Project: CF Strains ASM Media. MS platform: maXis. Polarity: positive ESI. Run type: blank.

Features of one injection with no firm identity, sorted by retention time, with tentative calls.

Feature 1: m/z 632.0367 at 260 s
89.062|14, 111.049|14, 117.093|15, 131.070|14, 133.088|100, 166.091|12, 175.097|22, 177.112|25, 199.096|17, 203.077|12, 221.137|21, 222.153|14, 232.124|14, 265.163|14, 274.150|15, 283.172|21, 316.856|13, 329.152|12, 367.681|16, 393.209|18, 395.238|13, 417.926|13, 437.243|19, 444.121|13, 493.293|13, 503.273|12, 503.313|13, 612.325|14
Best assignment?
No confident match or formula.

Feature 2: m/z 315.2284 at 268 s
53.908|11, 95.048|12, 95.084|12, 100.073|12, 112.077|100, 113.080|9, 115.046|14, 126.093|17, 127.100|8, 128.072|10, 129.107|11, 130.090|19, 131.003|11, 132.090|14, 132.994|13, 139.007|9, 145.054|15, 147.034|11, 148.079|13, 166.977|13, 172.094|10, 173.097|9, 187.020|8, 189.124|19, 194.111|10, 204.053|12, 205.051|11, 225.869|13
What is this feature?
Ion C16H31N2O4+, likely [M+H]+ of C16H30N2O4; structure open. Some main peaks are unassigned, so the spectrum may be mixed.

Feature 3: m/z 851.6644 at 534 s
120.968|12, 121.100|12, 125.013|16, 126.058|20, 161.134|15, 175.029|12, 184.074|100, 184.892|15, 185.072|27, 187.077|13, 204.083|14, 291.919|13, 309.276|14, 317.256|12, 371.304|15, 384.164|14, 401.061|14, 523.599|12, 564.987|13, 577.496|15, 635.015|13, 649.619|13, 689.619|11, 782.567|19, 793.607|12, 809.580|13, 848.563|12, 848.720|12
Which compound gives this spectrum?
A weak lead: SM 44:5;O3, C49H91N2O7P, [M+H]+. A better scan would help confirm this. Estimated probability 0.69.
Assigned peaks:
  120.968: C2H2O4P+
  309.276: C20H37O2+
  793.607: C47H86O7P+

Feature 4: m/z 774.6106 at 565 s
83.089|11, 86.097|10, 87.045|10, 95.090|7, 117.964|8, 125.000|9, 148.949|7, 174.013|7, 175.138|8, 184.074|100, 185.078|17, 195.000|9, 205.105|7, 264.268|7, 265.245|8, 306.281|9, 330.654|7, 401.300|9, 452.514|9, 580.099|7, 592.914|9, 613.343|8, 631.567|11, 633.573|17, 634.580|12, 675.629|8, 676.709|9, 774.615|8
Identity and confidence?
By mass alone: 86.097 C5H12N+.

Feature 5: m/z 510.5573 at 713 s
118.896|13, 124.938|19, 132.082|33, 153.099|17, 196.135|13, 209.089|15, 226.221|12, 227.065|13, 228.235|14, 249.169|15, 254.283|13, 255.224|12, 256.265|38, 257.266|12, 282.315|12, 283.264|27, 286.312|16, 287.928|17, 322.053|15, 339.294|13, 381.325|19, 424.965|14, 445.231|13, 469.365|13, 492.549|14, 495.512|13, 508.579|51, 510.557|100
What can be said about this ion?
Neutral losses: H2O to 492.549. By mass alone: 132.082 C9H10N+.
